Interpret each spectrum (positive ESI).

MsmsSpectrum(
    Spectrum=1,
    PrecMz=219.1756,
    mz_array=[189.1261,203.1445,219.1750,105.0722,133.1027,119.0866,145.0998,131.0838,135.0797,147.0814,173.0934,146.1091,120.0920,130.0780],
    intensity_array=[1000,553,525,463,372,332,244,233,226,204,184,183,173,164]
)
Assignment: Best ion formula, uncertain: C15H23O+. Observed at 408 s.
Assigned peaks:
  119.0866: C9H11+ (loss of C6H12O)
  131.0838: C10H11+ (loss of C5H12O)
  133.1027: C10H13+ (loss of C5H10O)
  135.0797: C9H11O+ (loss of C6H12)
  145.0998: C11H13+ (loss of C4H10O)
  147.0814: C10H11O+ (loss of C5H12)
  189.1261: C13H17O+ (loss of C2H6)
  203.1445: C14H19O+ (loss of CH4)
  219.1750: C15H23O+ (precursor)

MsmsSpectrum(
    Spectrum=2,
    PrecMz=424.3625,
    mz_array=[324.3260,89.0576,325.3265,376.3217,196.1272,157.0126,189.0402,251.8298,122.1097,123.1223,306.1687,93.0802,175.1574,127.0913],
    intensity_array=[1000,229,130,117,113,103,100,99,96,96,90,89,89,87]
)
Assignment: Best ion formula, uncertain: C22H50NO6+. The call may need more than this one scan. Observed at 436 s.
Assigned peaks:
  324.3260: C21H42NO+ (loss of CH8O5)

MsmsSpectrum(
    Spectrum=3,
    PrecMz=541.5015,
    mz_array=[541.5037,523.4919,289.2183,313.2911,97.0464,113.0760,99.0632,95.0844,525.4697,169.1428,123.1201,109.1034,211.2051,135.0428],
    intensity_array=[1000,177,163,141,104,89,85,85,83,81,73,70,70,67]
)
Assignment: Neutral losses: H2O to 523.4919. Formula candidates: C37H65O2+ (49% of fragment height). Under C37H65O2+: peaks explained: 525.4697 C36H61O2+, 523.4919 C37H63O+, 313.2911 C23H37+, 289.2183 C19H29O2+, 211.2051 C14H27O+, 135.0428 C8H7O2+, 95.0844 C7H11+. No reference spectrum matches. Observed at 463 s.

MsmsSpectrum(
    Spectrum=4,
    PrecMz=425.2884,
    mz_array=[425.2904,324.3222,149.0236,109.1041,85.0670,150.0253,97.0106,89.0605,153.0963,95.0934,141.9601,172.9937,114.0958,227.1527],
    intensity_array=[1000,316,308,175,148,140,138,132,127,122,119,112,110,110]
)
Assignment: Low-mass fragments fit 89.0605 C4H9O2+. Often a marker: 89.0605 (polyethylene glycol unit); isomers are possible. No formula scored well. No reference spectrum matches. Observed at 491 s.

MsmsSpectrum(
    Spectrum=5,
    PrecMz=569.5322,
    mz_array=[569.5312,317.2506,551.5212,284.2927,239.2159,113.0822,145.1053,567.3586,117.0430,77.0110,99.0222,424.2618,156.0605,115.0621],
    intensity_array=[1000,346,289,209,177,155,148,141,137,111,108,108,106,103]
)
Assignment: Neutral losses: H2O to 551.5212. No formula scored well. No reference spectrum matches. Observed at 506 s.

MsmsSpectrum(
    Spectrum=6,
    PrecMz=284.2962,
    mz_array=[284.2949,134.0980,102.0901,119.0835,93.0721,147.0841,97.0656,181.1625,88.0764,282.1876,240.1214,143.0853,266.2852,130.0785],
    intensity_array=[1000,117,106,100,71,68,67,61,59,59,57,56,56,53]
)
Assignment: Best ion formula, uncertain: C18H38NO+. Observed at 512 s.

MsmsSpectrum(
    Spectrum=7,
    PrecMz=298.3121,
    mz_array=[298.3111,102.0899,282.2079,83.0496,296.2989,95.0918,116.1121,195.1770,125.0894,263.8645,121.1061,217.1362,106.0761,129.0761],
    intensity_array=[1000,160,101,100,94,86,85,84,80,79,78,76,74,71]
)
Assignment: No formula scored well. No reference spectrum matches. Observed at 525 s.

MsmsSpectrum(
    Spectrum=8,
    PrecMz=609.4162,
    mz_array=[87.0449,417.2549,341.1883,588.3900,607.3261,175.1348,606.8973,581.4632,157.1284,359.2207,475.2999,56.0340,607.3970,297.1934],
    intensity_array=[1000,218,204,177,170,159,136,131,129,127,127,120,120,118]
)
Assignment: Low-mass fragments fit 87.0449 C4H7O2+. No formula scored well. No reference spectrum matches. Observed at 533 s.

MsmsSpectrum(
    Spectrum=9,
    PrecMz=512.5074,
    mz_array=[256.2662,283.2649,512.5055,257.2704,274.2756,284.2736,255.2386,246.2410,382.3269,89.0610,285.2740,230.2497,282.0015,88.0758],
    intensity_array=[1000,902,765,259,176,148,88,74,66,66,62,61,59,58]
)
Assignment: Formula candidates: C32H66NO3+ (66% of fragment height). Top candidate: [M+H]+ of C32H65NO3. Under C32H66NO3+: peaks explained: 283.2649 C18H35O2+, 274.2756 C16H36NO2+, 256.2662 C16H34NO+, 246.2410 C14H32NO2+, 230.2497 C14H32NO+, 88.0758 C4H10NO+. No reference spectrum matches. Observed at 538 s.

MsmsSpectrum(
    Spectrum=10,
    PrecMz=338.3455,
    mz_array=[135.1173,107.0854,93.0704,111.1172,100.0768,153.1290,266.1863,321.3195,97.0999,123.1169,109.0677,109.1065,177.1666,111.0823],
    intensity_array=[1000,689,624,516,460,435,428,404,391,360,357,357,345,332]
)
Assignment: Composition C22H44NO+; not identified further. This scan alone may not settle the call. Observed at 550 s.

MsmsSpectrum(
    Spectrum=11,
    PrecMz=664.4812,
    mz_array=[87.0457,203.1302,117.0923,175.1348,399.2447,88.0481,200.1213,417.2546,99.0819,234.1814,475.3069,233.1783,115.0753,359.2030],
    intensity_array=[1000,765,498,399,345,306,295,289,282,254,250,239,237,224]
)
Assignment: Low-mass fragments fit 99.0819 C6H11O+, 87.0457 C4H7O2+. Formula candidates: C35H70NO8S+ (83% of fragment height). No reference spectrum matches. Observed at 553 s.

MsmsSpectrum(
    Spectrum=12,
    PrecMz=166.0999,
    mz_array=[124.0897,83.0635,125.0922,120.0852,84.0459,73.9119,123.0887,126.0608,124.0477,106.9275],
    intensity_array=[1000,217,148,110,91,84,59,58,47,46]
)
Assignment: Neutral losses: C2H2O to 124.0897. Low-mass fragments fit 84.0459 C4H6NO+. No formula scored well. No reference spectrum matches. Observed at 555 s.

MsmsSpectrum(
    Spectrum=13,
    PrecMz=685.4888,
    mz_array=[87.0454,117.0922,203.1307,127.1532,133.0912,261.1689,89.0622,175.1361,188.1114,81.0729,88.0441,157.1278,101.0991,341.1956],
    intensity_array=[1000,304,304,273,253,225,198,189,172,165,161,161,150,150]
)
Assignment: Low-mass fragments fit 87.0454 C4H7O2+. No formula scored well. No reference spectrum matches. Observed at 562 s.

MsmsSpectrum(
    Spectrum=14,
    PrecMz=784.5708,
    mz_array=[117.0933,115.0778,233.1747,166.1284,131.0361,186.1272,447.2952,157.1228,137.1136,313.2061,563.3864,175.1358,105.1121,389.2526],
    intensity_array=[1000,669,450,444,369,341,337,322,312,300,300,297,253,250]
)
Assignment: Low-mass fragments fit 105.1121 C3H13N4+. No formula scored well. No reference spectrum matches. Observed at 569 s.

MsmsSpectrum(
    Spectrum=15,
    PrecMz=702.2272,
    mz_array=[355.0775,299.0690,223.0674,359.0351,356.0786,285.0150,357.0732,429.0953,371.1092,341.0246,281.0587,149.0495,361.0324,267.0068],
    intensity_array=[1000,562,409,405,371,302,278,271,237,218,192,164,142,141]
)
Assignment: Formula candidates: C30H40NO18+ (96% of fragment height). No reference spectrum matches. Observed at 570 s.

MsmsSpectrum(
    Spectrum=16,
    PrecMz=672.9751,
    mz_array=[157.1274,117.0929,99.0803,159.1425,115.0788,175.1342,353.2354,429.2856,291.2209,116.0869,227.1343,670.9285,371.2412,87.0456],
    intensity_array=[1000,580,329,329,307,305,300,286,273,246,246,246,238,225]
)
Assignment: Low-mass fragments fit 87.0456 C4H7O2+. No formula scored well. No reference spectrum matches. Observed at 580 s.

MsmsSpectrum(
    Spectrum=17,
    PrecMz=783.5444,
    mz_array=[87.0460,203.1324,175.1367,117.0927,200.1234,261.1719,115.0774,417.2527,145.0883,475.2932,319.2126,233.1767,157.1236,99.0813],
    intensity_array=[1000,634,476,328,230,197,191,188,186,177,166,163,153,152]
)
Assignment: Low-mass fragments fit 157.1236 C9H17O2+, 117.0927 C6H13O2+. No formula scored well. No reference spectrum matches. Observed at 586 s.

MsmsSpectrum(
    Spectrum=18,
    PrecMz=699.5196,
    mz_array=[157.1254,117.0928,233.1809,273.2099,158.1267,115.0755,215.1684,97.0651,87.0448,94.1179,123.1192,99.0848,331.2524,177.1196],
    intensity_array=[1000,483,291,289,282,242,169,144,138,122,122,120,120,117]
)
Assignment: Low-mass fragments fit 117.0928 C6H13O2+, 87.0448 C4H7O2+. No formula scored well. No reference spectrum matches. Observed at 591 s.

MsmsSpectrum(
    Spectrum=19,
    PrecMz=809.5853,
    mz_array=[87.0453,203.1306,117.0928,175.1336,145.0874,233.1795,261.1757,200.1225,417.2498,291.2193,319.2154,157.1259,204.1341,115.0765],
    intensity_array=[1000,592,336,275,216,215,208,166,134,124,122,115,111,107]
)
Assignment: Low-mass fragments fit 117.0928 C6H13O2+, 87.0453 C4H7O2+. No formula scored well. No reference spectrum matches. Observed at 594 s.

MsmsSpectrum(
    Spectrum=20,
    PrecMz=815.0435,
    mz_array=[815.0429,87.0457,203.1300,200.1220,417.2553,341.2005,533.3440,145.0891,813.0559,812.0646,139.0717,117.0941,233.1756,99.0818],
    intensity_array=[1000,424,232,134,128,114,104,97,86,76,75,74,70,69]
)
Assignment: Low-mass fragments fit 87.0457 C4H7O2+. No formula scored well. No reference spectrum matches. Observed at 595 s.

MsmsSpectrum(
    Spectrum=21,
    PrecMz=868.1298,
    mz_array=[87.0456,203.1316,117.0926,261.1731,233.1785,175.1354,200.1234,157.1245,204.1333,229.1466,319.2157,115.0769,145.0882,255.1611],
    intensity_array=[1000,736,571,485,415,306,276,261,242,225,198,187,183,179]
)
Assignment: Low-mass fragments fit 117.0926 C6H13O2+, 115.0769 C6H11O2+, 87.0456 C4H7O2+. No formula scored well. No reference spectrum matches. Observed at 610 s.

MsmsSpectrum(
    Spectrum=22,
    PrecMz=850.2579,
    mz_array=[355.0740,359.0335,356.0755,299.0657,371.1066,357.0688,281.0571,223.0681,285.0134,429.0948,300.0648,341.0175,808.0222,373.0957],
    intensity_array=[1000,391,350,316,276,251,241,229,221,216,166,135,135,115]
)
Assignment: Likely siloxane background ion. Observed at 617 s.

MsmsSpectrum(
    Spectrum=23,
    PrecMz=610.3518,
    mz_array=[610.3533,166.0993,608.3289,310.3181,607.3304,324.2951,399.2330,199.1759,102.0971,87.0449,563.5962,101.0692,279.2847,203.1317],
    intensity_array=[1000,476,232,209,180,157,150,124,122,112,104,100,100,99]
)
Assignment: Low-mass fragments fit 101.0692 C4H9N2O+, 87.0449 C4H7O2+. No formula scored well. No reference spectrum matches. Observed at 623 s.

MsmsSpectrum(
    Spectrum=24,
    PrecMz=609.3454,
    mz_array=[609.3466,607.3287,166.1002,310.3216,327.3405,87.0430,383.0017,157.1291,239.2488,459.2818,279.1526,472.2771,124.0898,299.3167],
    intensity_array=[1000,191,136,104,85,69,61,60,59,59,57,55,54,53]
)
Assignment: Low-mass fragments fit 87.0430 C4H7O2+. No formula scored well. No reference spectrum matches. Observed at 626 s.

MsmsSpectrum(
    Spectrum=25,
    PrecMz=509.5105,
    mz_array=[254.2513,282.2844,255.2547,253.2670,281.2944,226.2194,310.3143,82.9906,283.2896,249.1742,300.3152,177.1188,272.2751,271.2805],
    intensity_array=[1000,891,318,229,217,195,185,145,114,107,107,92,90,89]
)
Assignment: No formula scored well. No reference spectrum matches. Observed at 629 s.

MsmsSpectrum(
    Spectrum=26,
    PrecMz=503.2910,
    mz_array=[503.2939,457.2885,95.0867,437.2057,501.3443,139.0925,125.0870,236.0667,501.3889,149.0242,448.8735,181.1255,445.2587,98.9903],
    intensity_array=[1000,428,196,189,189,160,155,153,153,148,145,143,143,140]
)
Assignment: Neutral losses: CH2O2 to 457.2885. Low-mass fragments fit 95.0867 C7H11+. No formula scored well. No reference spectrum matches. Observed at 654 s.

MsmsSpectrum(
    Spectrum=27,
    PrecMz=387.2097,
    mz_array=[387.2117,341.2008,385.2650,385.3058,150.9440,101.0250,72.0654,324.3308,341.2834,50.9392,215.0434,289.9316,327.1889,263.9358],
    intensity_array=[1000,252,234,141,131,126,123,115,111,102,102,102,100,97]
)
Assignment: Neutral losses: CH2O2 to 341.2008, C2H4O2 to 327.1889. No formula scored well. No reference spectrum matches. Observed at 677 s.

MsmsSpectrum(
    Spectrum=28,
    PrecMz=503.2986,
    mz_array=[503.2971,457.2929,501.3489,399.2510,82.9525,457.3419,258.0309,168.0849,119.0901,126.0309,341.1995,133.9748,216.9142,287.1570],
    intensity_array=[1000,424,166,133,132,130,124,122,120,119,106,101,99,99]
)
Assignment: Best ion formula, uncertain: C27H44NaO7+. Observed at 775 s.

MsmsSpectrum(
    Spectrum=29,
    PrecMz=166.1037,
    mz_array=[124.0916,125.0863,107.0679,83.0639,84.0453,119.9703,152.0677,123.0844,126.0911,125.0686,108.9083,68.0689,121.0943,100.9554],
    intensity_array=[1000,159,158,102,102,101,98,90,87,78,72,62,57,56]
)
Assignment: Neutral losses: C2H2O to 124.0916. No formula scored well. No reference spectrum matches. Observed at 781 s.

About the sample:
MS platform: maXis
This injection: run type: blank; method: C18 RP-UHPLC, positive mode, maXis Impact
Dataset: Breast Milk metabolomics - Solvent Screen - take 2
Keywords: human samples, breast milk
MassIVE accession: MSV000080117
